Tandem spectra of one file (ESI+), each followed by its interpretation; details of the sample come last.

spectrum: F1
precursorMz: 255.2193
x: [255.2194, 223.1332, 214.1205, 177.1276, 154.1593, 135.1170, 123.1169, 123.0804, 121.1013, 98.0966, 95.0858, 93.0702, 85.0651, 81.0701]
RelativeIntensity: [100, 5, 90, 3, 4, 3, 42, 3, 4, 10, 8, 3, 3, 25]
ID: By mass alone: 98.0966 C6H12N+. No confident formula. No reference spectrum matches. RT = 7.9 min

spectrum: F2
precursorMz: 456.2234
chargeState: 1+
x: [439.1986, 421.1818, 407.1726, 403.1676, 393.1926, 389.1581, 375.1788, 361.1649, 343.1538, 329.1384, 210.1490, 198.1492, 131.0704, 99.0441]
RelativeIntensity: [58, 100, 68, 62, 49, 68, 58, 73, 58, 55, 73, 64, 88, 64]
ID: Ion formula C22H34NO9+; adduct and structure open. RT = 7.4 min.
Peak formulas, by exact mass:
- m/z 99.0441 C5H7O2+
- m/z 131.0704 C6H11O3+
- m/z 198.1492 C11H20NO2+
- m/z 210.1490 C12H20NO2+
- m/z 329.1384 C19H21O5+
- m/z 343.1538 C20H23O5+
- m/z 361.1649 C20H25O6+

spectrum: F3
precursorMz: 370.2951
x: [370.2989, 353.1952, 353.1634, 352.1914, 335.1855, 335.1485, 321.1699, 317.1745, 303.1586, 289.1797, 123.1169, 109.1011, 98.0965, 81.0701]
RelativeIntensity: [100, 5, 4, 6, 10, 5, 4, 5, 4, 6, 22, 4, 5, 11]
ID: By mass alone: 123.1169 C9H15+, 109.1011 C8H13+, 98.0965 C6H12N+, 81.0701 C6H9+. No confident formula. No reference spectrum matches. RT = 8.0 min

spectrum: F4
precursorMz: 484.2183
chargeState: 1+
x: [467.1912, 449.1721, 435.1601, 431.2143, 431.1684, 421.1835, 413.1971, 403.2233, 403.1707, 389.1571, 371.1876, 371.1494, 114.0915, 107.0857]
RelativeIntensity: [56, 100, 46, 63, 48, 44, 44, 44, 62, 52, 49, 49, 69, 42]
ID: Ion formula C23H34NO10+; adduct and structure open. This scan alone may not settle the call. RT = 6.9 min.
Peak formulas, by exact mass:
- m/z 107.0857 C8H11+
- m/z 371.1494 C21H23O6+
- m/z 431.2143 C20H33NO9+•
- m/z 467.1912 C23H31O10+

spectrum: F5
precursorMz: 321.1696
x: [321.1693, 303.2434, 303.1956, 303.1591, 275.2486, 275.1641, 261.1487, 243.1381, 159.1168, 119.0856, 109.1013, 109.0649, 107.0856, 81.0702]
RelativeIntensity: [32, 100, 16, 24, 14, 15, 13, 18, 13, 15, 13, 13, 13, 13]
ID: Ion C18H25O5+, likely [M+H]+ of C18H24O5; structure open. RT = 8.1 min.
Peak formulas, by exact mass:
- m/z 81.0702 C6H9+
- m/z 107.0856 C8H11+
- m/z 109.0649 C7H9O+
- m/z 109.1013 C8H13+
- m/z 119.0856 C9H11+
- m/z 159.1168 C12H15+
- m/z 243.1381 C16H19O2+
- m/z 261.1487 C16H21O3+
- m/z 275.1641 C17H23O3+
- m/z 303.1591 C18H23O4+
- m/z 321.1693 precursor

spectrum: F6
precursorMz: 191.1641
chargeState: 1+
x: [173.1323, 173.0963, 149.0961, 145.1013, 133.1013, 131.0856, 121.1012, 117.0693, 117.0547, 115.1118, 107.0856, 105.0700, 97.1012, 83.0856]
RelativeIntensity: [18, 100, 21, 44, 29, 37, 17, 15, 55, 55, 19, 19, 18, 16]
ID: Tentative composition C10H23O3+. This scan alone may not settle the call. RT = 7.3 min

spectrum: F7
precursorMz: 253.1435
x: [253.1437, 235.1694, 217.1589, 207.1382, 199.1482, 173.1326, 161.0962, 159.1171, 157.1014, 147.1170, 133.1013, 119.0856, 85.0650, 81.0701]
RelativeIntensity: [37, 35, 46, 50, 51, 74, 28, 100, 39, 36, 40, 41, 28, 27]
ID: Ion C14H21O4+, likely [M+H]+ of C14H20O4; structure open. RT = 8.1 min.
Peak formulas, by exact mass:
- m/z 81.0701 C6H9+
- m/z 85.0650 C5H9O+
- m/z 119.0856 C9H11+
- m/z 133.1013 C10H13+
- m/z 147.1170 C11H15+
- m/z 157.1014 C12H13+
- m/z 159.1171 C12H15+
- m/z 161.0962 C11H13O+
- m/z 173.1326 C13H17+
- m/z 207.1382 C13H19O2+
- m/z 253.1437 precursor

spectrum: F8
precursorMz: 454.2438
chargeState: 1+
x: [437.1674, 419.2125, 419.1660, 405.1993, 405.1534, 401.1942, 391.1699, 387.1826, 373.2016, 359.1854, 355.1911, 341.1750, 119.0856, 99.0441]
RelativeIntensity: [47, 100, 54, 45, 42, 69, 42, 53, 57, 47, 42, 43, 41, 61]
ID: Ion C23H36NO8+, likely [M+NH4]+ of C23H32O8; structure open. RT = 7.7 min.
Peak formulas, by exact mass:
- m/z 99.0441 C5H7O2+
- m/z 119.0856 C9H11+
- m/z 341.1750 C21H25O4+
- m/z 355.1911 C22H27O4+
- m/z 359.1854 C21H27O5+
- m/z 373.2016 C22H29O5+

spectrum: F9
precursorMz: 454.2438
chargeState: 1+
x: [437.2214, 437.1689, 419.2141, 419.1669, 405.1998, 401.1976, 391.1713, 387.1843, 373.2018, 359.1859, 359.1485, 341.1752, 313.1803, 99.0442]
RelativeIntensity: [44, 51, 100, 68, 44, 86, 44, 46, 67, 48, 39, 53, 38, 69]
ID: Ion C23H36NO8+, likely [M+NH4]+ of C23H32O8; structure open. RT = 7.6 min.
Peak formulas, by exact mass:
- m/z 99.0442 C5H7O2+
- m/z 313.1803 C20H25O3+
- m/z 341.1752 C21H25O4+
- m/z 359.1485 C20H23O6+
- m/z 359.1859 C21H27O5+
- m/z 373.2018 C22H29O5+

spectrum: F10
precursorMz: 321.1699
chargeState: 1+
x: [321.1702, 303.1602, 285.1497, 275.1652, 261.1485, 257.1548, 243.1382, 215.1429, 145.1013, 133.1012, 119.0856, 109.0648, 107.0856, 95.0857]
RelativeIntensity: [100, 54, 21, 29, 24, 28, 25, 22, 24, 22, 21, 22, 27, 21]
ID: Ion C18H25O5+, likely [M+H]+ of C18H24O5; structure open. RT = 7.6 min.
Peak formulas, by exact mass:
- m/z 95.0857 C7H11+
- m/z 107.0856 C8H11+
- m/z 109.0648 C7H9O+
- m/z 119.0856 C9H11+
- m/z 133.1012 C10H13+
- m/z 145.1013 C11H13+
- m/z 215.1429 C15H19O+
- m/z 243.1382 C16H19O2+
- m/z 257.1548 C17H21O2+
- m/z 261.1485 C16H21O3+
- m/z 275.1652 C17H23O3+
- m/z 285.1497 C18H21O3+
- m/z 303.1602 C18H23O4+
- m/z 321.1702 precursor

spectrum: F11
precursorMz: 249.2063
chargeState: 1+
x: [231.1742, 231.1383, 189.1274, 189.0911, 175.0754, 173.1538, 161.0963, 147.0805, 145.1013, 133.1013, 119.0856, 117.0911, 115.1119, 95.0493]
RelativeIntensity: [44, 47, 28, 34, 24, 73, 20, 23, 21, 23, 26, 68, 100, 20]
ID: Ion C13H29O4+, likely [M+H]+ of C13H28O4; structure open. RT = 8.3 min

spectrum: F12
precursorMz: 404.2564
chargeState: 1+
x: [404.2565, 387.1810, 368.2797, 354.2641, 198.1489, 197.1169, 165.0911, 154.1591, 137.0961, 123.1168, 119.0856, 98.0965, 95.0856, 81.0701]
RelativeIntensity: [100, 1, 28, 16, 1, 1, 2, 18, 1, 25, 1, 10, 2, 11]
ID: Neutral losses: HCl to 368.2797. By mass alone: 165.0911 C10H13O2+, 154.1591 C10H20N+, 123.1168 C9H15+, 119.0856 C9H11+, 98.0965 C6H12N+, 95.0856 C7H11+, 81.0701 C6H9+. No confident formula. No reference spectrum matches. RT = 7.5 min

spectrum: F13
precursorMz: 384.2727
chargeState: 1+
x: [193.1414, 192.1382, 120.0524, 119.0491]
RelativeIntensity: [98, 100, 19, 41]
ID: Tentative composition C24H35N2O2+. What was isolated is the M+1 isotope of that ion. RT = 7.9 min

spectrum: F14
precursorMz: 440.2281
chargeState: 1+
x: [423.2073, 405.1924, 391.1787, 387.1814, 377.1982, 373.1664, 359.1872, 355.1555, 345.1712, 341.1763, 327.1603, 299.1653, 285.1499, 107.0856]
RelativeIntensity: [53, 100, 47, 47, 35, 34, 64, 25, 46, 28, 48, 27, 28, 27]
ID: Ion C22H34NO8+, likely [M+NH4]+ of C22H30O8; structure open. RT = 7.7 min

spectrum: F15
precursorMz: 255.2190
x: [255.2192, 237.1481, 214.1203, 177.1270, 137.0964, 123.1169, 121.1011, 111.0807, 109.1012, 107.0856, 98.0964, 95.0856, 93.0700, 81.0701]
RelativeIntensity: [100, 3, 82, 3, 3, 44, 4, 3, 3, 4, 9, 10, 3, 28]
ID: By mass alone: 98.0964 C6H12N+. No confident formula. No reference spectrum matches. RT = 8.0 min

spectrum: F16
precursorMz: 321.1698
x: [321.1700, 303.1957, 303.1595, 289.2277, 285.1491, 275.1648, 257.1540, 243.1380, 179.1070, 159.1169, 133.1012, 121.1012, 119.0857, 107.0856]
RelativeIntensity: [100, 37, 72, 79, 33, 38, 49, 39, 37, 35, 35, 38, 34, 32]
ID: Ion C18H25O5+, likely [M+H]+ of C18H24O5; structure open. RT = 7.7 min.
Peak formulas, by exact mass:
- m/z 107.0856 C8H11+
- m/z 119.0857 C9H11+
- m/z 121.1012 C9H13+
- m/z 133.1012 C10H13+
- m/z 159.1169 C12H15+
- m/z 179.1070 C11H15O2+
- m/z 243.1380 C16H19O2+
- m/z 257.1540 C17H21O2+
- m/z 275.1648 C17H23O3+
- m/z 285.1491 C18H21O3+
- m/z 303.1595 C18H23O4+
- m/z 321.1700 precursor

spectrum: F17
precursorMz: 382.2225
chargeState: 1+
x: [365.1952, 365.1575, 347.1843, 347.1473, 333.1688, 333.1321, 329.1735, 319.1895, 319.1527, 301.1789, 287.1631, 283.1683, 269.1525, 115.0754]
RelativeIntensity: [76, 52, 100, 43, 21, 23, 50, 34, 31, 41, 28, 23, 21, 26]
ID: Ion C20H32NO6+, likely [M+NH4]+ of C20H28O6; structure open. RT = 7.7 min

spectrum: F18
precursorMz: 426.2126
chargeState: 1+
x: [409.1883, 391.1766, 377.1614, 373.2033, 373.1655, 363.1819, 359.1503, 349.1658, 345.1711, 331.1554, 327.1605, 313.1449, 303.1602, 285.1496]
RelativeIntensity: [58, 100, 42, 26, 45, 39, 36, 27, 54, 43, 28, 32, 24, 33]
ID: Ion C21H32NO8+, likely [M+NH4]+ of C21H28O8; structure open. RT = 7.0 min

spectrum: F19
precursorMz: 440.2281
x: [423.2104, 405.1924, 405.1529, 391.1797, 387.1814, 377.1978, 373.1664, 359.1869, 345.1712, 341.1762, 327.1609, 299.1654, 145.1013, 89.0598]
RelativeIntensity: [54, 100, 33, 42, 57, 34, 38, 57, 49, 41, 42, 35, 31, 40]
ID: Ion C22H34NO8+, likely [M+NH4]+ of C22H30O8; structure open. RT = 7.2 min

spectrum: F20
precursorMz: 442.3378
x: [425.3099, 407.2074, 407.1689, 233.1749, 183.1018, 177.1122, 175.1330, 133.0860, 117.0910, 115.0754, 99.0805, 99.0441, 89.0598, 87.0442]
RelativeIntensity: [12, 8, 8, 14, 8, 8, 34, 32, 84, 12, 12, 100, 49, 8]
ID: Tentatively PPG (7), CC(O)COC(C)COC(C)COC(C)COC(C)COC(C)COC(C)CO or a related isomer (C21H44O8, [M+NH4]+). RT = 7.2 min.
Peak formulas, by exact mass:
- m/z 87.0442 C4H7O2+
- m/z 89.0598 C4H9O2+
- m/z 99.0441 C5H7O2+
- m/z 99.0805 C6H11O+
- m/z 115.0754 C6H11O2+
- m/z 117.0910 C6H13O2+
- m/z 133.0860 C6H13O3+
- m/z 175.1330 C9H19O3+
- m/z 177.1122 C8H17O4+
- m/z 183.1018 C10H15O3+
- m/z 233.1749 C12H25O4+
- m/z 425.3099 C21H45O8+
Possible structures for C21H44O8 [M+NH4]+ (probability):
- PPG (7), CC(O)COC(C)COC(C)COC(C)COC(C)COC(C)COC(C)CO, p=0.08
- OCCCOCCCOCCCOCCCOCCCOCCCOCCCO, p=0.03
- something else, p=0.89

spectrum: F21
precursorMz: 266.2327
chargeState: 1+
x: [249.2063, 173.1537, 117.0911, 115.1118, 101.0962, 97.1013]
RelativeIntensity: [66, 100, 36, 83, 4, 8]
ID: Likely Tri(propylene glycol) butyl ether, CCCCOCC(C)OCC(C)OCC(C)O (C13H28O4, [M+NH4]+). Likely class: Organooxygen compounds. RT = 8.2 min.
Peak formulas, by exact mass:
- m/z 97.1013 C7H13+
- m/z 101.0962 C6H13O+
- m/z 115.1118 C7H15O+ (*C(C)COCCCC)
- m/z 117.0911 C6H13O2+ (*CC(C)OCC(C)O)
- m/z 173.1537 C10H21O2+ (*C(C)COC(C)COCCCC)
- m/z 249.2063 C13H29O4+
Possible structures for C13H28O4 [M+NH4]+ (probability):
- Tri(propylene glycol) butyl ether, CCCCOCC(C)OCC(C)OCC(C)O, p=0.71
- 3-[3-(3-butoxypropoxy)propoxy]propan-1-ol, CCCCOCCCOCCCOCCCO, p=0.08
- something else, p=0.21

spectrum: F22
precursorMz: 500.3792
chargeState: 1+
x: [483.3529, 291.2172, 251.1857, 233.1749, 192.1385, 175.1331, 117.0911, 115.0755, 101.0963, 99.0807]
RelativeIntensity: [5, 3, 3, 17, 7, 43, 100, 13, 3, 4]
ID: Likely PPG (8), CC(O)COC(C)COC(C)COC(C)COC(C)COC(C)COC(C)COC(C)CO (C24H50O9, [M+NH4]+). Likely class: Organooxygen compounds. RT = 7.9 min.
Peak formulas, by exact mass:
- m/z 115.0755 C6H11O2+
- m/z 117.0911 C6H13O2+
- m/z 175.1331 C9H19O3+
- m/z 192.1385 C12H18NO+
- m/z 233.1749 C12H25O4+
- m/z 483.3529 C24H51O9+
Possible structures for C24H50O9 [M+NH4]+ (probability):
- PPG (8), CC(O)COC(C)COC(C)COC(C)COC(C)COC(C)COC(C)COC(C)CO, p=0.77
- OCCCOCCCOCCCOCCCOCCCOCCCOCCCOCCCO, p=0.05
- CC(O)COC(C)COC(C)COC(C)COCC(C)OCC(C)OCC(C)OCC(C)O, p=0.04
- something else, p=0.14

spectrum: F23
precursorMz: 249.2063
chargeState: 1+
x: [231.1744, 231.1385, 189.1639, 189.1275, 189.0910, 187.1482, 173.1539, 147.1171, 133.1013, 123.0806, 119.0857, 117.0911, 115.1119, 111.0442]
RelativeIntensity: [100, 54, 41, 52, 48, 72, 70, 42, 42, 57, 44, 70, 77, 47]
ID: Ion C13H29O4+, likely [M+H]+ of C13H28O4; structure open. RT = 8.5 min

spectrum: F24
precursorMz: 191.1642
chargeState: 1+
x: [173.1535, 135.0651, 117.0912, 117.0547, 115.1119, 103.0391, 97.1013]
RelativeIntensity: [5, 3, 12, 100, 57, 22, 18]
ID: Tentative composition C10H23O3+. RT = 7.0 min

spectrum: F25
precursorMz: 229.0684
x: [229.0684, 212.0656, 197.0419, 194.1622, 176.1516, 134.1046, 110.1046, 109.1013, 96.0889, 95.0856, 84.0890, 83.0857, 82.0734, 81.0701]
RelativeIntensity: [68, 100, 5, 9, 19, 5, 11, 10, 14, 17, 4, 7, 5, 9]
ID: Tentative composition C14H13OS+. RT = 8.3 min.
Peak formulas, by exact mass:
- m/z 81.0701 C6H9+
- m/z 197.0419 C13H9S+
- m/z 212.0656 C14H12S+•
- m/z 229.0684 precursor

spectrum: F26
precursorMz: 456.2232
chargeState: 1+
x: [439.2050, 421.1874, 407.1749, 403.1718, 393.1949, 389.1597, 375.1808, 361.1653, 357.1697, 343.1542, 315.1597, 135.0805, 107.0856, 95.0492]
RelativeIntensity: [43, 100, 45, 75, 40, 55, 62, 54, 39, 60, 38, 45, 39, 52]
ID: Ion C22H34NO9+, likely [M+NH4]+ of C22H30O9; structure open. RT = 6.9 min.
Peak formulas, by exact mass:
- m/z 95.0492 C6H7O+
- m/z 107.0856 C8H11+
- m/z 135.0805 C9H11O+
- m/z 315.1597 C19H23O4+
- m/z 343.1542 C20H23O5+
- m/z 357.1697 C21H25O5+
- m/z 361.1653 C20H25O6+
- m/z 375.1808 C21H27O6+
- m/z 389.1597 C21H25O7+

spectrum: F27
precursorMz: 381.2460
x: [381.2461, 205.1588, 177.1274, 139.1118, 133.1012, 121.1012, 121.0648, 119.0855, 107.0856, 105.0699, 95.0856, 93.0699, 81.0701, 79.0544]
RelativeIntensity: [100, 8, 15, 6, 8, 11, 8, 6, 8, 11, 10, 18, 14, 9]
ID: Formula candidates: C22H37O3S+ (score 0.57, explains 100%). If C22H37O3S+: assigned ions: 205.1588 C14H21O+, 177.1274 C12H17O+, 139.1118 C9H15O+, 133.1012 C10H13+, 121.1012 C9H13+, 121.0648 C8H9O+, 119.0855 C9H11+, 107.0856 C8H11+, 105.0699 C8H9+, 95.0856 C7H11+, 93.0699 C7H9+, 81.0701 C6H9+, 79.0544 C6H7+. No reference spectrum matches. RT = 7.9 min

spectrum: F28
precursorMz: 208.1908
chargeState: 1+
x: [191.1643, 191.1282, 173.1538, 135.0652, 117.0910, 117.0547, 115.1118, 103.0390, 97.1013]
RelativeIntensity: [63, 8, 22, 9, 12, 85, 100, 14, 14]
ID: Ion C10H26NO3+, likely [M+NH4]+ of C10H22O3; structure open. Likely class: Organooxygen compounds. RT = 7.0 min.
Peak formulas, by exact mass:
- m/z 97.1013 C7H13+
- m/z 115.1118 C7H15O+
- m/z 173.1538 C10H21O2+
- m/z 191.1643 C10H23O3+
Possible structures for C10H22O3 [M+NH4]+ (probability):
- 1-(1-butoxypropan-2-yloxy)propan-2-ol, CCCCOCC(C)OCC(C)O, p=0.17
- something else, p=0.83

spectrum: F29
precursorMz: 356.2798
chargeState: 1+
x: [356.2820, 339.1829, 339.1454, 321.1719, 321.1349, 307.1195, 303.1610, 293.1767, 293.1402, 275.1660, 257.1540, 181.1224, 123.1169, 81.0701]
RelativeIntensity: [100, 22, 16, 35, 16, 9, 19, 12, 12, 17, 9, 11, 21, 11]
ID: By mass alone: 123.1169 C9H15+, 81.0701 C6H9+. No confident formula. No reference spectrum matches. RT = 6.8 min

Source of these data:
Source given for the study: environmental samples
MS platform: Q Exactive
Study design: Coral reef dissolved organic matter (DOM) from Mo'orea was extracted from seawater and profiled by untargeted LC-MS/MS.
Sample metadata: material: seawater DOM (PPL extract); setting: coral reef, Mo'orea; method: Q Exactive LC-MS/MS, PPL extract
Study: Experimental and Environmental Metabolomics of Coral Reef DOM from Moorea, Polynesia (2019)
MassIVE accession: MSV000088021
